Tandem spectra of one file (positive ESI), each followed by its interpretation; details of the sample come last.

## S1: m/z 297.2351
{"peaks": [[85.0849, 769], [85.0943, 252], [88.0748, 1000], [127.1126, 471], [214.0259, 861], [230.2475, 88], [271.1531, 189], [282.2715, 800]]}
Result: By mass alone: 88.0748 C4H10NO+. Formula: undetermined. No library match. Retention 161 s.

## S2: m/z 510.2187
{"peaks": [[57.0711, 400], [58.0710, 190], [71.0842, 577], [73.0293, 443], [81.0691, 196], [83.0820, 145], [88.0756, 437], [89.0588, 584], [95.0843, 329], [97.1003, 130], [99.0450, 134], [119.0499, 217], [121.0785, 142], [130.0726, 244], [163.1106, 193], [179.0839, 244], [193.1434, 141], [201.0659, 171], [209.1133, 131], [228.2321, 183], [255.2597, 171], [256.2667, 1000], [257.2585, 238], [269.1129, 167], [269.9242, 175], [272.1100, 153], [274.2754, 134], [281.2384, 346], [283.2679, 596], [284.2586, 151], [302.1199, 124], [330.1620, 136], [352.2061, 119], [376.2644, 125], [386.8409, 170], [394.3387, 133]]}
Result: By mass alone: 99.0450 C5H7O2+, 97.1003 C7H13+, 89.0588 C4H9O2+, 88.0756 C4H10NO+, 73.0293 C3H5O2+, 71.0842 C5H11+, 57.0711 C4H9+. Formula: undetermined. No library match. Retention 169 s.

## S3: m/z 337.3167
{"peaks": [[55.0545, 312, "C4H7+"], [56.0479, 31], [57.0687, 352, "C4H9+"], [67.0544, 28], [68.0576, 22], [69.0669, 235], [70.0646, 73, "C4H8N+"], [70.0748, 42], [71.0666, 105], [71.0872, 55], [82.0636, 587, "C5H8N+"], [83.0582, 81], [88.0761, 44, "C4H10NO+"], [94.8709, 27], [95.0846, 79, "C7H11+"], [99.0919, 1000, "C5H11N2+"], [100.0909, 29], [130.0246, 49], [256.2003, 82]]}
Result: Ion formula probably C21H41N2O+. A better scan would help confirm this. Estimated probability 0.60. Retention 172 s.

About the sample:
Source: Antarctic bacteria
Instrument: Agilent QTOF
Treatment: sodium nitroprusside (SNP)
Medium: R2YE
Title: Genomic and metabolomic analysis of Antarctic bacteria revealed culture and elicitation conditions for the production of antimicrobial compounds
